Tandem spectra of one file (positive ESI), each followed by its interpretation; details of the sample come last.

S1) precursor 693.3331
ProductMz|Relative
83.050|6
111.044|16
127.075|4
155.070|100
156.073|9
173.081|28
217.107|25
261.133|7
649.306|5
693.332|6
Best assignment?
Peaks explained: 217.107 C10H17O5+, 173.081 C8H13O4+. C32H53O16+; most likely C32H52O16 as [M+H]+. No structure assigned. Retention time: 296 s.

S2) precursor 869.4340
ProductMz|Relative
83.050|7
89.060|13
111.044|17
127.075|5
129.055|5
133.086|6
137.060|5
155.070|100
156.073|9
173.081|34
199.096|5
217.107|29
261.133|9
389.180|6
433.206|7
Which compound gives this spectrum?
Tentative composition C40H69O20+. Another ion of the same compound would help confirm this. Retention time: 297 s.

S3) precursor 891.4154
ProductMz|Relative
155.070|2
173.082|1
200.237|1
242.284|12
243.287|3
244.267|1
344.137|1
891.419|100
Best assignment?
Tentative composition C40H68NaO20+. Another ion of the same compound would help confirm this. Retention time: 297 s.

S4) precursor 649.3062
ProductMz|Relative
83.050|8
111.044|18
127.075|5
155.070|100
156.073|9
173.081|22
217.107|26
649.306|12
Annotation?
Assigned ions: 217.107 C10H17O5+, 173.081 C8H13O4+, 111.044 C6H7O2+. Tentative composition C30H49O15+. Retention time: 297 s.
Candidates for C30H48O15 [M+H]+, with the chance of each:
  O=C1CCCCC(=O)OCCOCCOC(=O)CCCCC(=O)OCCOCCOC(=O)CCCCC(=O)OCCOCCO1 (in silico): 0.22
  not listed: 0.78

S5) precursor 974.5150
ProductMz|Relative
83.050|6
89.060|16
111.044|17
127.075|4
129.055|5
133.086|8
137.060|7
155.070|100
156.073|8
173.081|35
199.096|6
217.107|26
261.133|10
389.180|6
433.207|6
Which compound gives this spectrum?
Tentative composition C44H80NO22+. Retention time: 298 s.

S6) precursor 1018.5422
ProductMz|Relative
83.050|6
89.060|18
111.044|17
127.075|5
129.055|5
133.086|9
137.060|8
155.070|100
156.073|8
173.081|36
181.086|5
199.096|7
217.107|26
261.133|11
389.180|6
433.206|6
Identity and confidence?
Tentative composition C46H84NO23+. Retention time: 298 s.

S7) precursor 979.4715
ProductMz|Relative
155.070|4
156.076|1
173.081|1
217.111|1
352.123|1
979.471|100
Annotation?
Tentative composition C44H76NaO22+. Another ion of the same compound would help confirm this. Retention time: 300 s.

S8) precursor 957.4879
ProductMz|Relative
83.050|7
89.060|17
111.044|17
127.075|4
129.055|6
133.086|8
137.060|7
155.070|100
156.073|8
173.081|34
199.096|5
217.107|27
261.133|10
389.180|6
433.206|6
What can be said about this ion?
Tentative composition C44H77O22+. Another ion of the same compound would help confirm this. Retention time: 300 s.

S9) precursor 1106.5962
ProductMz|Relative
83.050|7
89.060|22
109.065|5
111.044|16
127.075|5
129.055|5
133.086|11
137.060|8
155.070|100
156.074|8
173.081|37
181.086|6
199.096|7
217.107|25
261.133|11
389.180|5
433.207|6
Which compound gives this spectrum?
Assigned ions: 217.107 C10H17O5+, 173.081 C8H13O4+, 89.060 C4H9O2+. C50H92NO25+; most likely C50H88O25 as [M+NH4]+. No structure assigned. Retention time: 301 s.

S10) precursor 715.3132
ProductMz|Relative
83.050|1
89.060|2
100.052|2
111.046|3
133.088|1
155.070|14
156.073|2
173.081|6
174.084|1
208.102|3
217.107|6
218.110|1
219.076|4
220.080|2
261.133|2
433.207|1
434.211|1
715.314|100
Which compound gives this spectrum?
C32H52NaO16+; most likely C32H52O16 as [M+Na]+. No structure assigned. Class: Carboxylic acids and derivatives. Another ion of the same compound would help confirm this. Retention time: 301 s.

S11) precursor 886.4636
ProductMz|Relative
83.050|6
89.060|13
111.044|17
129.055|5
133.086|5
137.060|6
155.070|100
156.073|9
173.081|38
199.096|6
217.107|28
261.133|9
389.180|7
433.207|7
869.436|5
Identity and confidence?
Tentative composition C40H72NO20+. Retention time: 302 s.

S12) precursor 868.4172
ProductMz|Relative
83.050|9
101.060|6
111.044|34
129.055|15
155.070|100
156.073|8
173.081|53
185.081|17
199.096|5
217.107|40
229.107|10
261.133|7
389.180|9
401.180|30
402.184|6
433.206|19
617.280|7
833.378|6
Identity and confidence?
Fragments: 217.107 C10H17O5+, 173.081 C8H13O4+, 111.044 C6H7O2+. Tentative composition C39H66NO20+. Retention time: 303 s.

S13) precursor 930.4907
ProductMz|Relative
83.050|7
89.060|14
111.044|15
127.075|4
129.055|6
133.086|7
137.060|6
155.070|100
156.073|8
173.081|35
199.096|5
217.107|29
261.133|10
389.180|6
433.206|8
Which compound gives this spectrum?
Peaks explained: 217.107 C10H17O5+, 173.081 C8H13O4+, 111.044 C6H7O2+, 89.060 C4H9O2+. Tentative composition C42H76NO21+. Retention time: 303 s.

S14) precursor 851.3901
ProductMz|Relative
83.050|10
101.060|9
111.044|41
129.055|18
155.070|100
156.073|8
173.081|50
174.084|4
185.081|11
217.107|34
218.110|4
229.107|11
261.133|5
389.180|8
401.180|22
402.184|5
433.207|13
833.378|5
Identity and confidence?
Main product ions: 173.081 C8H13O4+, 111.044 C6H7O2+. Tentative composition C39H63O20+. Retention time: 303 s.

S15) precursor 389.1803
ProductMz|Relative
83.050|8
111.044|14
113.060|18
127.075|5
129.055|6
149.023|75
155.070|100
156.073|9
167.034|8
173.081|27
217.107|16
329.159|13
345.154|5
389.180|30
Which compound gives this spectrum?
Neutral losses: C2H4O2 to 329.159. Fragments: 173.081 C8H13O4+, 149.023 C8H5O3+. [M+H]+ of C18H28O9; best candidate, uncertain: 1,4,7,14,17-pentaoxacyclotricosane-8,13,18,23-tetrone, O=C1CCCCC(=O)OCCOC(=O)CCCCC(=O)OCCOCCO1. Retention time: 305 s.
Candidates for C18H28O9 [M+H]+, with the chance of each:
  1,4,7,14,17-pentaoxacyclotricosane-8,13,18,23-tetrone, O=C1CCCCC(=O)OCCOC(=O)CCCCC(=O)OCCOCCO1: 0.65
  not listed: 0.35

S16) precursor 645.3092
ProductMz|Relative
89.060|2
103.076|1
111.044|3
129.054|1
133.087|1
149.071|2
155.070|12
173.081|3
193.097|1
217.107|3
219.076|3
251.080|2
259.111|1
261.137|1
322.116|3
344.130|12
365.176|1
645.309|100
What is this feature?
C29H50NaO14+; most likely C29H50O14 as [M+Na]+. No structure assigned. Another ion of the same compound would help confirm this. Retention time: 306 s.

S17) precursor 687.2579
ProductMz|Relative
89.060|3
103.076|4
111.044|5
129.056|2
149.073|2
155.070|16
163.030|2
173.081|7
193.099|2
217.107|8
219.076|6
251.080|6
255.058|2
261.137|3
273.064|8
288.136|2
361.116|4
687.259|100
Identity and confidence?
C30H48KO15+; most likely C30H48O15 as [M+K]+. No structure assigned. Another ion of the same compound would help confirm this. Retention time: 306 s.

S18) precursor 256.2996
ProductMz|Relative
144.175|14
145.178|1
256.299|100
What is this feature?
Composition C17H38N+; not identified further. Class: Organonitrogen compounds. Retention time: 307 s.

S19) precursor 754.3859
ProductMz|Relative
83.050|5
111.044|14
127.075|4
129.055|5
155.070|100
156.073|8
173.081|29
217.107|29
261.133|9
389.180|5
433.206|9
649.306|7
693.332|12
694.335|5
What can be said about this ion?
Peaks explained: 693.332 C32H53O16+, 433.206 C20H33O10+, 261.133 C12H21O6+, 217.107 C10H17O5+, 173.081 C8H13O4+, 111.044 C6H7O2+. C34H60NO17+; most likely C34H56O17 as [M+NH4]+. No structure assigned. Retention time: 309 s.

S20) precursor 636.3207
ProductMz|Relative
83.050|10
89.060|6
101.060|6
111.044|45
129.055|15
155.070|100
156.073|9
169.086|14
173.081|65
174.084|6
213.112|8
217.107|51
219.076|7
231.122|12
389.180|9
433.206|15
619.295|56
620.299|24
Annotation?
Neutral losses: NH3 to 619.295. Main product ions: 619.295 C29H47O14+, 217.107 C10H17O5+, 173.081 C8H13O4+. Tentative composition C29H50NO14+. Retention time: 312 s.

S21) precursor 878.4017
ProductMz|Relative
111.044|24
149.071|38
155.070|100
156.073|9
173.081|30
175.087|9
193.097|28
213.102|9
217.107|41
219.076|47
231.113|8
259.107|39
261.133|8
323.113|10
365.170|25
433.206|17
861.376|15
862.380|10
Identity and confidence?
Neutral losses: NH3 to 861.376. Fragments: 219.076 C11H11N2O3+, 149.071 C8H9N2O+. Tentative composition C41H60N5O16+. Retention time: 313 s.

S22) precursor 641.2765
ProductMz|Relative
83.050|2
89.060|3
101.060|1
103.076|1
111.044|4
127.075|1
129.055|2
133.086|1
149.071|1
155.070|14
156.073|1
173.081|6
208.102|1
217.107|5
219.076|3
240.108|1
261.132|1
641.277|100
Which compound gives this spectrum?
Tentative composition C29H46NaO14+. Another ion of the same compound would help confirm this. Retention time: 313 s.

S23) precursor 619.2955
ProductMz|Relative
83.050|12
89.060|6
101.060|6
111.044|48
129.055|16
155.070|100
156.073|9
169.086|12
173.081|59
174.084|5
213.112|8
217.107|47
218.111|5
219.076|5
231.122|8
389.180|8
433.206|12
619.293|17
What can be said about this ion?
Tentative composition C29H47O14+. Another ion of the same compound would help confirm this. Retention time: 314 s.

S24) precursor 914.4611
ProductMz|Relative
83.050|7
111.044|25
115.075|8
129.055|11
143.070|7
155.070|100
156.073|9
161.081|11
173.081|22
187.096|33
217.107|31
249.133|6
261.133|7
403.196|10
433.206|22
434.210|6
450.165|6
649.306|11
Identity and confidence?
Peaks explained: 217.107 C10H17O5+, 187.096 C9H15O4+, 173.081 C8H13O4+, 161.081 C7H13O4+, 129.055 C6H9O3+, 111.044 C6H7O2+. C41H72NO21+; most likely C41H68O21 as [M+NH4]+. No structure assigned. Retention time: 315 s.

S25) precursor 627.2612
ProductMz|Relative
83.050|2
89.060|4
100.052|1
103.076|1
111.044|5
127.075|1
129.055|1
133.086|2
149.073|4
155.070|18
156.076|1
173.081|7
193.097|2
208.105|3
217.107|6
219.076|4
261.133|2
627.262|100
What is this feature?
Tentative composition C28H44NaO14+. Another ion of the same compound would help confirm this. Retention time: 315 s.

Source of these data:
Sample origin: Homo sapiens
Instrument: Q Exactive
Preparation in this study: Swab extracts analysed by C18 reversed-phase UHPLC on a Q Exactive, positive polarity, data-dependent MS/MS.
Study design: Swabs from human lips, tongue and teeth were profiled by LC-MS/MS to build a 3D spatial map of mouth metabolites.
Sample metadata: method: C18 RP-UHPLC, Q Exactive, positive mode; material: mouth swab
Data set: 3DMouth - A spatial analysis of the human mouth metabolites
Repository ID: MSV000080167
